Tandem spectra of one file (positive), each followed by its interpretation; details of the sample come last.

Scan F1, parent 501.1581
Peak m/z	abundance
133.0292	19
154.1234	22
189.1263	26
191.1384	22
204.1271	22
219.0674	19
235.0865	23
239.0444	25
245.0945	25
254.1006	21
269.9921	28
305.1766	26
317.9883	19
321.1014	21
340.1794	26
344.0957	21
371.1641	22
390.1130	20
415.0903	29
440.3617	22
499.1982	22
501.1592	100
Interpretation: Tentative composition C20H30NaO13+. Another ion of the same compound would help confirm this. Retention time: 1.7 min.

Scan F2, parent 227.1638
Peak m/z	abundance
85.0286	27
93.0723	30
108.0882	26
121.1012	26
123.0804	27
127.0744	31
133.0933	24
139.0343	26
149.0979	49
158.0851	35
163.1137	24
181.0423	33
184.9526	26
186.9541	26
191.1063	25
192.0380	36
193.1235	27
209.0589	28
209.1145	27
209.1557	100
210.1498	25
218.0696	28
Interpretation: Tentative composition C13H23O3+. Some main peaks are unassigned, so the spectrum may be mixed. Retention time: 1.8 min.

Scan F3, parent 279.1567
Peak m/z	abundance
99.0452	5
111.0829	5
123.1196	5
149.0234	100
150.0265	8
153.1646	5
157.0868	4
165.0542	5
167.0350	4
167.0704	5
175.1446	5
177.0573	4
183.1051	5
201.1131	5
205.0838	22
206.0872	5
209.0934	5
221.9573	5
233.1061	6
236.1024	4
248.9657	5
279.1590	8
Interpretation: Tentative composition C14H24NaO4+. Retention time: 1.6 min.

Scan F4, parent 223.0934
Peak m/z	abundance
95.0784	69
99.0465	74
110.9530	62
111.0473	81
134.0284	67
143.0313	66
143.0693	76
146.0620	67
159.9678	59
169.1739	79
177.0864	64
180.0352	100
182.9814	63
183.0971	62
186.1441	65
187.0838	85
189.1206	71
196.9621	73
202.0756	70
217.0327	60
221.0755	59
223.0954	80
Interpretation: Tentative composition C10H16NaO4+. This scan alone may not settle the call. Some main peaks are unassigned, so the spectrum may be mixed. Retention time: 1.6 min.

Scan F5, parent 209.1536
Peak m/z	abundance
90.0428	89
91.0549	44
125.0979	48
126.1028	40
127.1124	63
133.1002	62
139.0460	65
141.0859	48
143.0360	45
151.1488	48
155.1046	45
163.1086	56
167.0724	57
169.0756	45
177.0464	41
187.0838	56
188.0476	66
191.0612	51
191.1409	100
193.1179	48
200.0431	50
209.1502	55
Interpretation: Tentative composition C13H21O2+. Some main peaks are unassigned, so the spectrum may be mixed. Retention time: 1.6 min.

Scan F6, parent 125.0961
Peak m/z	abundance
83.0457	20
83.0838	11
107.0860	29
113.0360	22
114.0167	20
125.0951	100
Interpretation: Likely formula C8H12O ([M+H]+, ion C8H13O+). Retention time: 1.6 min.

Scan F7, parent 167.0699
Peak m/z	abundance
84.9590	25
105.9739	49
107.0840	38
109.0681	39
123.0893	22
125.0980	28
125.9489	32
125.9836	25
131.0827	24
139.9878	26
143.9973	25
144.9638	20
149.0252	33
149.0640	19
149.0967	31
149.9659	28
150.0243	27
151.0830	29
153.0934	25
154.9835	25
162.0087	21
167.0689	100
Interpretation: Tentative composition C9H11O3+. This scan alone may not settle the call. Some main peaks are unassigned, so the spectrum may be mixed. Retention time: 1.7 min.

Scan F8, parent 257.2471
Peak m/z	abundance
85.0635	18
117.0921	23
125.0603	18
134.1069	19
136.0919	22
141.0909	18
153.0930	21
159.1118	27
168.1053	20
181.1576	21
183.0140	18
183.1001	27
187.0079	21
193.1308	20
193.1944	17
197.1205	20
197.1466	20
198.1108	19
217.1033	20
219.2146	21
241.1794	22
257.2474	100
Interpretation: Tentative composition C16H33O2+. This scan alone may not settle the call. Some main peaks are unassigned, so the spectrum may be mixed. Retention time: 1.5 min.

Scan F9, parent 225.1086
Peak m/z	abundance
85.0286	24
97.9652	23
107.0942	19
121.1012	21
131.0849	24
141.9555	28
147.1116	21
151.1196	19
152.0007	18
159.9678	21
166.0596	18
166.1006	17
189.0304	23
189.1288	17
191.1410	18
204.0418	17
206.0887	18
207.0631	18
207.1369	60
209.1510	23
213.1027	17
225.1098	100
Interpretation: Tentative composition C10H18NaO4+. This scan alone may not settle the call. Some main peaks are unassigned, so the spectrum may be mixed. Retention time: 1.6 min.

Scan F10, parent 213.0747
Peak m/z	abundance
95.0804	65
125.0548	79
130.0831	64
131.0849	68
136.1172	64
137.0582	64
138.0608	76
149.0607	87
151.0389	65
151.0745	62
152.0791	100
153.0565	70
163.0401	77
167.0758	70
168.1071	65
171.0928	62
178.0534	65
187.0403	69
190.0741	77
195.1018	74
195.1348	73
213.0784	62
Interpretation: Tentative composition C10H13O5+. This scan alone may not settle the call. Some main peaks are unassigned, so the spectrum may be mixed. Retention time: 1.6 min.

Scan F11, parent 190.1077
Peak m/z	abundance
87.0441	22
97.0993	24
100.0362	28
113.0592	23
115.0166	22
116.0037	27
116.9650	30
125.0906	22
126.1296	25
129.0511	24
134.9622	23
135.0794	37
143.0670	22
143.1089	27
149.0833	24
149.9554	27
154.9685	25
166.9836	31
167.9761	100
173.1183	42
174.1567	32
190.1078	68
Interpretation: Tentative composition C8H16NO4+. Some main peaks are unassigned, so the spectrum may be mixed. Retention time: 1.6 min.

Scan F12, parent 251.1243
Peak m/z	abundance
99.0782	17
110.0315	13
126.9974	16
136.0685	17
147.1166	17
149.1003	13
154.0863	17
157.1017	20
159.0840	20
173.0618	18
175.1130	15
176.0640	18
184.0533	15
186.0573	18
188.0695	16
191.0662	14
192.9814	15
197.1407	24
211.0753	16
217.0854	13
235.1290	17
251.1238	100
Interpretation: Tentative composition C12H20NaO4+. This scan alone may not settle the call. Some main peaks are unassigned, so the spectrum may be mixed. Retention time: 1.8 min.

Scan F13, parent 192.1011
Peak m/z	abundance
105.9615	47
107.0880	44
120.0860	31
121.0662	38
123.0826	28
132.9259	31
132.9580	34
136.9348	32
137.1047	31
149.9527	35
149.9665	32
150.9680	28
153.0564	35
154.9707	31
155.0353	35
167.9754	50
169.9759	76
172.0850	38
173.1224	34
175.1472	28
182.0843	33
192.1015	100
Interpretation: Tentative composition C11H14NO2+. This scan alone may not settle the call. Some main peaks are unassigned, so the spectrum may be mixed. Retention time: 1.6 min.

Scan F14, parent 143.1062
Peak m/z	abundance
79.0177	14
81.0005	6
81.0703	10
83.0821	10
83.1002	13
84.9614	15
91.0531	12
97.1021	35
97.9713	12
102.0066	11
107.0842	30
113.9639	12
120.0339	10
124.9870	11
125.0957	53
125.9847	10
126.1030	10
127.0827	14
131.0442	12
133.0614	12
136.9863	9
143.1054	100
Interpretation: Composition C8H15O2+; not identified further. Retention time: 1.5 min.

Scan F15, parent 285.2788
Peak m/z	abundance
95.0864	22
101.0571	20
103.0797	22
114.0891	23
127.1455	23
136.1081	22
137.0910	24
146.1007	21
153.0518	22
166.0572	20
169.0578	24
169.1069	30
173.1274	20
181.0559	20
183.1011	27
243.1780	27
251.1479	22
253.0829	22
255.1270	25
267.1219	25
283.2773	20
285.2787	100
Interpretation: Tentative composition C18H37O2+. This scan alone may not settle the call. Some main peaks are unassigned, so the spectrum may be mixed. Retention time: 1.5 min.

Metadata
Listed for the study as a whole: Homo sapiens, environmental samples
Instrument: maXis
Preparation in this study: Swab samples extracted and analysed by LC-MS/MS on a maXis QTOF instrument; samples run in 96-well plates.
Material: house floor surface
Project: Amazon skin and environmental samples
Keywords: Amazon, skin, environment
MassIVE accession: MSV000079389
